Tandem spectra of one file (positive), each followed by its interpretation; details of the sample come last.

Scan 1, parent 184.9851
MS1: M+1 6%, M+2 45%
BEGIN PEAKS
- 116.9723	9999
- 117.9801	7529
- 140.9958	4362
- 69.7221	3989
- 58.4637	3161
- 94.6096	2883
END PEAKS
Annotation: Reads as inorganic or metal-containing ion. A better scan would help confirm this. Retention 46 s. CE 50.

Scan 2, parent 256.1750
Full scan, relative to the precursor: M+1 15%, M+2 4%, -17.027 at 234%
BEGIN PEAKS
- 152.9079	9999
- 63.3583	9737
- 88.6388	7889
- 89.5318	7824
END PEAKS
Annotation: Composition C10H26NO6+; not identified further. A better scan would help confirm this. Much of the strong signal is not assigned to this ion. Retention 46 s. CE 50.

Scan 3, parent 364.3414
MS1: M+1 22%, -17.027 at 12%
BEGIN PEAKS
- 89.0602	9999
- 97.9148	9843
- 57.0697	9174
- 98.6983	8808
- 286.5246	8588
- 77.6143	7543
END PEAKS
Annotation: Composition C20H46NO4+; not identified further. A better scan would help confirm this. Much of the strong signal is not assigned to this ion. Retention 46 s. CE 50.

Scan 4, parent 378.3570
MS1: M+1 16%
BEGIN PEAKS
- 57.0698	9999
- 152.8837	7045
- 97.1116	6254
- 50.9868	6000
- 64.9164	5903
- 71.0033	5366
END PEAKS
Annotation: Composition C21H48NO4+; not identified further. A better scan would help confirm this. Much of the strong signal is not assigned to this ion. Retention 46 s. CE 50.

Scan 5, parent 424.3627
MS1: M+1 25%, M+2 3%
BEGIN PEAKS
- 89.0596	9999
- 57.0698	5219 <C4H9+>
- 71.0856	3640 <C5H11+>
- 133.0860	3291
- 158.0362	1048
END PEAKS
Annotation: [M+NH4]+ of C22H46O6; a weak lead is Laureth-5, CCCCCCCCCCCCOCCOCCOCCOCCOCCO or something close to it. Retention 47 s. CE 50.
Possible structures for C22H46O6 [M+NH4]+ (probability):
Laureth-5, CCCCCCCCCCCCOCCOCCOCCOCCOCCO (66%)
CCCCCCCCOCCOCCOCCOCCOCCOCCCC (4%)
other (30%)

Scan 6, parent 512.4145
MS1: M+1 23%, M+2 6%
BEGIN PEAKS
- 89.0595	9999 <C4H9O2+>
- 133.0858	4416 <C6H13O3+>
- 57.0700	4343 <C4H9+>
- 71.0856	2411 <C5H11+>
- 85.1012	1904 <C6H13+>
- 331.3602	1100
- 125.8788	1066
- 83.0009	1036
END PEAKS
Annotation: [M+NH4]+ of C26H54O8; a weak lead is Dodecylheptaglycol, CCCCCCCCCCCCOCCOCCOCCOCCOCCOCCOCCO or something close to it. Retention 48 s. CE 50.
Possible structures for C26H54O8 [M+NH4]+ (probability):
Dodecylheptaglycol, CCCCCCCCCCCCOCCOCCOCCOCCOCCOCCOCCO (51%)
other (49%)

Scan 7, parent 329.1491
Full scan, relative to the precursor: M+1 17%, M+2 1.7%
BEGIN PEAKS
- 255.1127	9999 <C15H15N2O2+ loss of C3H6O2>
- 227.1179	4074 <C14H15N2O+ loss of C4H6O3>
- 240.0889	3818 <C14H12N2O2+•>
- 297.1234	3691 <C17H17N2O3+ loss of CH4O>
- 269.1266	1833
- 239.0815	1543 <C14H11N2O2+ loss of C4H10O2>
- 199.1223	1531 <C13H15N2+ loss of C5H6O4>
- 211.0853	1520
- 253.0969	1200 <C15H13N2O2+ loss of C3H8O2>
- 212.0943	991
- 254.1042	873
- 225.1025	786 <C14H13N2O+ loss of C4H8O3>
- 224.1072	608 <C15H14NO+ loss of C3H7NO3>
- 210.0910	584 <C14H12NO+ loss of C4H9NO3>
- 227.0899	543
- 98.9846	508
- 329.1499	505 <C18H21N2O4+ (precursor)>
- 182.0981	496
- 197.1079	495 <C13H13N2+ loss of C5H8O4>
- 238.0853	480 <C15H12NO2+ loss of C3H9NO2>
- 301.1558	468
- 241.1343	466
- 265.0960	453 <C16H13N2O2+ loss of C2H8O2>
- 271.1080	446 <C15H15N2O3+ loss of C3H6O>
- 210.9769	346
- 286.1334	339
- 93.8858	325
- 184.0989	316
END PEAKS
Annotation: Likely formula C18H20N2O4 ([M+H]+, ion C18H21N2O4+). Retention 47 s. CE 50.
Possible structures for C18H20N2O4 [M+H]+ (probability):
C=CC1=C(C)C(=O)NC1=Cc1[nH]c(C=O)c(CCC(=O)OC)c1C (13%)
CCC1=C2CCc3c([nH]c(C=O)c3CCC(=O)OC)C=C2NC1=O (6%)
C=CC1=C(C)C(=Cc2[nH]c(C=O)c(CCC(=O)OC)c2C)NC1=O (5%)
other (76%)

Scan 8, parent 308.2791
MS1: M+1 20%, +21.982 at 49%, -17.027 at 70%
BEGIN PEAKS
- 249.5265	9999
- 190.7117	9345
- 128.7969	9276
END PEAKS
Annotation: Composition C16H38NO4+; not identified further. A better scan would help confirm this. Much of the strong signal is not assigned to this ion. Retention 47 s. CE 50.

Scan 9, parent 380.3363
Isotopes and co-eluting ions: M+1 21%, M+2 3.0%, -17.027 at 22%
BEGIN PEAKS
- 89.0595	9999
- 57.0699	5585 <C4H9+>
- 71.0856	3022 <C5H11+>
- 167.1500	1988
- 105.9228	1929
- 97.9532	1567
END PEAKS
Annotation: [M+NH4]+ of C20H42O5; a weak lead is 3,6,9,12-Tetraoxatetracosan-1-ol, CCCCCCCCCCCCOCCOCCOCCOCCO or something close to it. Retention 46 s. CE 50.
Possible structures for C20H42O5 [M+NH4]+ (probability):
3,6,9,12-Tetraoxatetracosan-1-ol, CCCCCCCCCCCCOCCOCCOCCOCCO (59%)
2-[2-[2-[2-(5-methylundecoxy)ethoxy]ethoxy]ethoxy]ethanol, CCCCCCC(C)CCCCOCCOCCOCCOCCO (3%)
2-[2-[2-[2-(4-methylundecoxy)ethoxy]ethoxy]ethoxy]ethanol, CCCCCCCC(C)CCCOCCOCCOCCOCCO (3%)
other (35%)

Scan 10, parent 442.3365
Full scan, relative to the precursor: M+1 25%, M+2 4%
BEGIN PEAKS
- 59.0490	9999 <C3H7O+>
- 57.0335	992 <C3H5O+>
- 117.0913	796 <C6H13O2+>
- 112.8908	424
- 155.1062	405 <C9H15O2+>
- 203.7792	379
- 129.9678	342
- 267.2162	338
- 301.1908	328
END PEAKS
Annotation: [M+NH4]+ of C21H44O8; best candidate, uncertain: PPG (7), CC(O)COC(C)COC(C)COC(C)COC(C)COC(C)COC(C)CO. Retention 48 s. CE 50.
Possible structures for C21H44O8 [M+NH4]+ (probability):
PPG (7), CC(O)COC(C)COC(C)COC(C)COC(C)COC(C)COC(C)CO (63%)
other (37%)

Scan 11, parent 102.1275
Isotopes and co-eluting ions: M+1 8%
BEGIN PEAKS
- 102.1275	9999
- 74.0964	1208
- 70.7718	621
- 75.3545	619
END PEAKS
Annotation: Composition C6H16N+; not identified further. A better scan would help confirm this. Retention 47 s. CE 50.

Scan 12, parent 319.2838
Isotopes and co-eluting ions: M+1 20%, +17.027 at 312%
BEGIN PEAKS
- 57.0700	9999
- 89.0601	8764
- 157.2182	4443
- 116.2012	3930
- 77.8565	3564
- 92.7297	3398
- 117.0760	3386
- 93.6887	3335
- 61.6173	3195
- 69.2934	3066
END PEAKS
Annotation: Composition C18H39O4+; not identified further. Much of the strong signal is not assigned to this ion. Retention 47 s. CE 50.

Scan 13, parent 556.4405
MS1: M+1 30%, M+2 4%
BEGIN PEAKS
- 89.0596	9999 <C4H9O2+>
- 71.0856	2863 <C5H11+>
- 133.0861	2345 <C6H13O3+>
- 491.2498	1420
- 305.0667	1388
- 313.8072	1377
- 516.3768	1366
- 79.9114	1212
END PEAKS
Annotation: [M+NH4]+ of C28H58O9; a weak lead is Octaethylene glycol monododecyl ether, CCCCCCCCCCCCOCCOCCOCCOCCOCCOCCOCCOCCO or something close to it. Likely class: Organooxygen compounds. Retention 48 s. CE 50.
Possible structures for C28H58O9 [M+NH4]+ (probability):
Octaethylene glycol monododecyl ether, CCCCCCCCCCCCOCCOCCOCCOCCOCCOCCOCCOCCO (65%)
other (35%)

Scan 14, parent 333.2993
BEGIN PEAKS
- 91.0541	9999 <C7H7+>
- 58.0650	4606
- 57.0699	4431 <C4H9+>
- 92.0573	4351
- 241.2721	3038
- 71.0855	2984 <C5H11+>
- 89.0597	2103
- 59.0686	1028
- 240.2687	1028
- 85.1012	757 <C6H13+>
- 59.0621	482
- 228.0561	458
- 60.9300	403
- 141.0115	382
END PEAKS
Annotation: [M+H]+ of C19H40O4; a weak lead is 2-[2-(2-tridecoxyethoxy)ethoxy]ethanol, CCCCCCCCCCCCCOCCOCCOCCO or something close to it. The spectrum may be mixed. Retention 46 s. CE 50.
Possible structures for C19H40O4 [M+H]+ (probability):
2-[2-(2-tridecoxyethoxy)ethoxy]ethanol, CCCCCCCCCCCCCOCCOCCOCCO (52%)
2-[2-[2-(11-methyldodecoxy)ethoxy]ethoxy]ethanol, CC(C)CCCCCCCCCCOCCOCCOCCO (3%)
other (45%)

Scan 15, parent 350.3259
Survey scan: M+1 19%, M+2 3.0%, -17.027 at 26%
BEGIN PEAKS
- 57.0697	9999 <C4H9+>
- 89.0598	6694
- 71.0855	5722 <C5H11+>
- 85.1012	4270 <C6H13+>
- 151.0967	3781 <C6H15O4+ loss of C13H29N>
- 133.0859	1637
- 214.2661	1633
- 145.9959	1371
END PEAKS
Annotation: [M+NH4]+ of C19H40O4; a weak lead is 2-[2-(2-tridecoxyethoxy)ethoxy]ethanol, CCCCCCCCCCCCCOCCOCCOCCO or something close to it. Retention 47 s. CE 50.
Possible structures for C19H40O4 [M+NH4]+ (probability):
2-[2-(2-tridecoxyethoxy)ethoxy]ethanol, CCCCCCCCCCCCCOCCOCCOCCO (56%)
2-[2-[2-(11-methyldodecoxy)ethoxy]ethoxy]ethanol, CC(C)CCCCCCCCCCOCCOCCOCCO (7%)
other (37%)

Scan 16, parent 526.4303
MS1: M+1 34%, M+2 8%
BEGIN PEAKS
- 89.0596	9999
- 133.0853	3798
- 57.0697	2773 <C4H9+>
- 82.0254	2397
- 71.0855	2261 <C5H11+>
- 264.3144	1950
- 92.0093	1892
- 138.9012	1805
END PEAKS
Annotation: [M+NH4]+ of C27H56O8; a weak lead is CCCCCCCCCCCCCOCCOCCOCCOCCOCCOCCOCCO or something close to it. Likely class: Organooxygen compounds. Retention 46 s. CE 50.
Possible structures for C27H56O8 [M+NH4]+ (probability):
CCCCCCCCCCCCCOCCOCCOCCOCCOCCOCCOCCO (64%)
CC(C)CCCCCCCCCCOCCOCCOCCOCCOCCOCCOCCO (4%)
other (32%)

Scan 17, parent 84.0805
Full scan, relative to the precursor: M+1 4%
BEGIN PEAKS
- 42.0338	9999 <C2H4N+ loss of C3H6>
- 43.0372	1667
- 58.4609	1166
- 44.4153	1099
- 63.8627	1024
END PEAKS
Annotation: Composition C5H10N+; not identified further. May be an in-source fragment. Retention 46 s. CE 50.

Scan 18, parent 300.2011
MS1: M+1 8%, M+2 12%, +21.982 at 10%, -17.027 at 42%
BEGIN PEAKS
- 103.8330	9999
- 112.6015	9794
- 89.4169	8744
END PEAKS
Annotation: Best ion formula, uncertain: C12H30NO7+. A better scan would help confirm this. Much of the strong signal is not assigned to this ion. Retention 46 s. CE 50.

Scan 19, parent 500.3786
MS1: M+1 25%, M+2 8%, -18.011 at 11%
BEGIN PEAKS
- 59.0490	9999 <C3H7O+>
- 117.0911	844 <C6H13O2+>
- 416.3908	734
- 53.9010	706
- 433.4374	694
- 78.0960	659
END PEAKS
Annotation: [M+NH4]+ of C24H50O9; best candidate, uncertain: PPG (8), CC(O)COC(C)COC(C)COC(C)COC(C)COC(C)COC(C)COC(C)CO. Retention 47 s. CE 50.
Possible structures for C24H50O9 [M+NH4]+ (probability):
PPG (8), CC(O)COC(C)COC(C)COC(C)COC(C)COC(C)COC(C)COC(C)CO (57%)
other (43%)

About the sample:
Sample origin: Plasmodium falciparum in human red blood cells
MS platform: Thermo Orbitrap Exploris 240
Run details: time: 8 h; material: red blood cells; dose: 41 µM; health: infected; strain: PfD7-GFP; chromatography: HILIC; Atlantis Premier BEH Z-HILIC (100 x 2.1mm, 1.7um)
Project: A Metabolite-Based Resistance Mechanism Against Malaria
